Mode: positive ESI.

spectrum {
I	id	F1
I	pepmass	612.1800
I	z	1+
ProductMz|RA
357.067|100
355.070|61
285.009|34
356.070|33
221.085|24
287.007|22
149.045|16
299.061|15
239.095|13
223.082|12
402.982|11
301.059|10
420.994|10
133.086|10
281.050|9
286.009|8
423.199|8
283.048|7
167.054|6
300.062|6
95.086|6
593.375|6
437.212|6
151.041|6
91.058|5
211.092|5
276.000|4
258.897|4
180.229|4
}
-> Reads as siloxane background ion. A better scan would help confirm this. (p = 0.83). Retention time: 35 s.

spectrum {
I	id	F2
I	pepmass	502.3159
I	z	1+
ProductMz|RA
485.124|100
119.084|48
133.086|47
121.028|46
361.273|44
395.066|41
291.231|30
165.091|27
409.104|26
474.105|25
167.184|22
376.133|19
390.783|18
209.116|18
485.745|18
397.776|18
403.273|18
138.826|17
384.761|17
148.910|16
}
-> Tentative composition C29H44NO6+. A better scan would help confirm this. Retention time: 102 s.

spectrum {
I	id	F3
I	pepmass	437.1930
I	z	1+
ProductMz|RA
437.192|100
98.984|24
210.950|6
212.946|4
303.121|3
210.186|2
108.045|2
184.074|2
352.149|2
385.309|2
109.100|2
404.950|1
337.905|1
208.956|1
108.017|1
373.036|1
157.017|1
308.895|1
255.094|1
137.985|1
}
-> Small ions: 109.100 C8H13+, 108.045 C6H6NO+. Retention time: 63 s.

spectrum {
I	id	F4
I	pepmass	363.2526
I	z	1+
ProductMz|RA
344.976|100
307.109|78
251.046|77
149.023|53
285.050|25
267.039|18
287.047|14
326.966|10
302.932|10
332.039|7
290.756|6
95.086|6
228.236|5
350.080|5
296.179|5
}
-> Tentative composition C22H35O4+. Some main peaks are unassigned, so the spectrum may be mixed. Retention time: 17 s.

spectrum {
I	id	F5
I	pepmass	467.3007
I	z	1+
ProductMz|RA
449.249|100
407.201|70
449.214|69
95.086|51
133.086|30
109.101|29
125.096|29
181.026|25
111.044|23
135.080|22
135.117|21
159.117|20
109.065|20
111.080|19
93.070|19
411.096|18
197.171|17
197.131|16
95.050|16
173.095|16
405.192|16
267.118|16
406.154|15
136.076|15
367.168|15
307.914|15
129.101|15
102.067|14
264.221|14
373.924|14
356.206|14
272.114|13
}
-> Precursor loses C8H13NO5 to 264.221. Small ions: 159.117 C12H15+, 136.076 C8H10NO+, 135.117 C10H15+, 135.080 C9H11O+, 111.080 C7H11O+, 111.044 C6H7O2+, 109.101 C8H13+, 109.065 C7H9O+, 95.086 C7H11+, 93.070 C7H9+. Often a marker: 136.076 (tyrosine immonium); isomers are possible. Retention time: 33 s.

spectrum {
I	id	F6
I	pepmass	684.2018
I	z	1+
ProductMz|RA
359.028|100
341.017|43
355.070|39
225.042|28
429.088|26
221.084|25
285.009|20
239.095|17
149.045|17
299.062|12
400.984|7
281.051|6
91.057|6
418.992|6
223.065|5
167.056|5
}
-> Reads as siloxane background ion. (p = 0.95). Retention time: 93 s.

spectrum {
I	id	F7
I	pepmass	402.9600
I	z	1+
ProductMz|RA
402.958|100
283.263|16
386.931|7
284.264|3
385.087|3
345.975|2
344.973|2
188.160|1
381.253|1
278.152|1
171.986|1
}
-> Reads as inorganic or metal-containing ion. A better scan would help confirm this. (p = 0.75). Retention time: 125 s.

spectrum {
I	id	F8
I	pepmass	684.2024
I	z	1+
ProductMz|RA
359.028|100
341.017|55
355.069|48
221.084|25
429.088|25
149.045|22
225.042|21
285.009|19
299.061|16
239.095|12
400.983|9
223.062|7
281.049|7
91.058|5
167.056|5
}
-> Reads as siloxane background ion. (p = 0.95). Retention time: 26 s.

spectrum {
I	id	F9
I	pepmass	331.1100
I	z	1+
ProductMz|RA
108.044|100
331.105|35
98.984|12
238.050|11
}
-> Tentative formulas, best first: C17H19N2O3S+ 0.61. If right, neutral C17H18N2O3S, [M+H]+. If C17H19N2O3S+: peaks explained: 238.050 C14H8NO3+, 108.044 C6H6NO+. Retention time: 67 s.

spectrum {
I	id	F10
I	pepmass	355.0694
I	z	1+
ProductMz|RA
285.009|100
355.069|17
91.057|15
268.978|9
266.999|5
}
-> Reads as siloxane background ion. (p = 0.95). Retention time: 136 s.

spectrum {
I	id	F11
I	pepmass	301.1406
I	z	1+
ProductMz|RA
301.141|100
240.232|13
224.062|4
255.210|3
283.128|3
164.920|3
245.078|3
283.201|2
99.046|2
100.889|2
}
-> Tentative composition C16H22NaO4+. Retention time: 108 s.

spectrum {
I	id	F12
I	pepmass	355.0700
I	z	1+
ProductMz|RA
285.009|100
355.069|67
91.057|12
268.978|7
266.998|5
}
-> Reads as siloxane background ion. (p = 0.95). Retention time: 73 s.

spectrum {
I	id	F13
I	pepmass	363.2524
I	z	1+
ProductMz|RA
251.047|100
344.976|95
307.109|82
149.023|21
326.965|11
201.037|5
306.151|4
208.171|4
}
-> Tentative composition C22H35O4+. Some main peaks are unassigned, so the spectrum may be mixed. Retention time: 91 s.

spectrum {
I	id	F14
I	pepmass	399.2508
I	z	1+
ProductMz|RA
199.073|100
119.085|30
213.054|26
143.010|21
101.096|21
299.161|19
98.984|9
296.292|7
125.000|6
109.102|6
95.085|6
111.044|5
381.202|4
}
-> [M+H]+ of C18H39O7P; best candidate, uncertain: Tri(butoxyethyl)phosphate, CCCCOCCOP(=O)(OCCOCCCC)OCCOCCCC. Class: Organic phosphoric acids and derivatives. (p = 0.62). Retention time: 42 s.
Possible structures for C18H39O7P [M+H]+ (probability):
Tri(butoxyethyl)phosphate, CCCCOCCOP(=O)(OCCOCCCC)OCCOCCCC 62%
tris[1-(2-methylpropoxy)ethyl] phosphate, CC(C)COC(C)OP(=O)(OC(C)OCC(C)C)OC(C)OCC(C)C 5%
tris[2-(2-methylpropoxy)ethyl] phosphate, CC(C)COCCOP(=O)(OCCOCC(C)C)OCCOCC(C)C 3%
none of these 30%
Assigned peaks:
95.085 C7H11+
98.984 H4O4P+
101.096 C6H13O+
109.102 C8H13+
111.044 C6H7O2+
119.085 C9H11+
125.000 C2H6O4P+
143.010 C2H8O5P+
199.073 C6H16O5P+
299.161 C12H28O6P+ (C6H12O lost)

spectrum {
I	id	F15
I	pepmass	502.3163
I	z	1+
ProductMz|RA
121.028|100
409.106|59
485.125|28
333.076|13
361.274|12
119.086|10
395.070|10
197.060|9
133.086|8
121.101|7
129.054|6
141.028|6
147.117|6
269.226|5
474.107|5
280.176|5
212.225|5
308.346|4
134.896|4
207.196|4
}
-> Small ions: 147.117 C11H15+, 133.086 C6H13O3+, 121.101 C9H13+, 119.086 C9H11+. Retention time: 40 s.

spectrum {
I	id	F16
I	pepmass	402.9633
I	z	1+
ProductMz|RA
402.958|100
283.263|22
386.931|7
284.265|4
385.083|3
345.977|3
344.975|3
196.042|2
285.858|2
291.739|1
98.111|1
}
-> Reads as inorganic or metal-containing ion. A better scan would help confirm this. (p = 0.78). Retention time: 57 s.

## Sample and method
Organism or sample type: Homo sapiens
Acquired on: LTQ Orbitrap Velos
Preparation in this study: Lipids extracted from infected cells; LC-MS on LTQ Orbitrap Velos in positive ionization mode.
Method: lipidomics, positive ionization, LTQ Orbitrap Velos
Strain: 2B4
Material: cells
Time: 60 h post-infection
Dose: MOI 5
Treatment: mock infection
Title: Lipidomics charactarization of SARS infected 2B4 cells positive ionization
Tags: proteomics
